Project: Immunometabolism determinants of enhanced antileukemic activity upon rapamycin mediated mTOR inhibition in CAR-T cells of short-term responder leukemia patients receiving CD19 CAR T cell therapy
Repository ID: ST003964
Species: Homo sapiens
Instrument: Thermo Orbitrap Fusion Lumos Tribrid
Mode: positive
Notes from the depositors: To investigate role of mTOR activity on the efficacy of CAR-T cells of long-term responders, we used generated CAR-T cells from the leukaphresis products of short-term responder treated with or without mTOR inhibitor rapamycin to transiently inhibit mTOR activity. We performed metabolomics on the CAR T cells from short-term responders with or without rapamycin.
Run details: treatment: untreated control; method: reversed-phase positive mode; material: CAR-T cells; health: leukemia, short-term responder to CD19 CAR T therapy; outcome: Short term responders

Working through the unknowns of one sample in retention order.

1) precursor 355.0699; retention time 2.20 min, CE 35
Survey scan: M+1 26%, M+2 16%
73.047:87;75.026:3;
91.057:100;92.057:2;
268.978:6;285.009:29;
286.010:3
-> Reads as siloxane background ion. Confidence 0.95.

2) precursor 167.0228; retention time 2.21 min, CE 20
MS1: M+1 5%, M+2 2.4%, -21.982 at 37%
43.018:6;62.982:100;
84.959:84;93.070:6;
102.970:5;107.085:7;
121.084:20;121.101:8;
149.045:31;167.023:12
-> By mass alone: 43.018 C2H3O+.

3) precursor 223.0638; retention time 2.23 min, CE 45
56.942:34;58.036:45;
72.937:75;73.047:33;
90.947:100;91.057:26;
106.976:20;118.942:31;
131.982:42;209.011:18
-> Reads as metal adduct ion. A better scan would help confirm this. Confidence 0.90. The spectrum may be mixed.

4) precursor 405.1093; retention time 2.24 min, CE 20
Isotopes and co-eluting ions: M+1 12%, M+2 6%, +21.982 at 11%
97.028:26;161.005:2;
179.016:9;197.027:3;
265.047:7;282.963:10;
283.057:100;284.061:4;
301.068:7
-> By mass alone: 97.028 C5H5O2+. Candidate ion formulas, none certain: C14H26KN2O7S+ (84% of fragment height).

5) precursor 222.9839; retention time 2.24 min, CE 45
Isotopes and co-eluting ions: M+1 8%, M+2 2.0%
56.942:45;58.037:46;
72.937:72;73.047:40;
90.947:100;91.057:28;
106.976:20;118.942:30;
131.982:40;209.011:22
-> No confident match or formula.

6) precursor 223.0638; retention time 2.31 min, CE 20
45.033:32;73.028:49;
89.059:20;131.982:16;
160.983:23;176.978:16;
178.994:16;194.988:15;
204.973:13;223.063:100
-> Reads as metal adduct ion. A better scan would help confirm this. Confidence 0.90.

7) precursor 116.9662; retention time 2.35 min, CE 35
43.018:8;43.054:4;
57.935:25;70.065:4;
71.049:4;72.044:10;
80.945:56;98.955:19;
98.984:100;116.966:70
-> Mass differences fit H2O to 98.955, 2 H2O to 80.945.

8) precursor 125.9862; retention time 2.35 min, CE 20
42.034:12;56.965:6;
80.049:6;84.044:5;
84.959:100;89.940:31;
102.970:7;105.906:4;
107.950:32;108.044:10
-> Reads as inorganic or metal-containing ion. Confidence 0.80. The spectrum may be mixed.
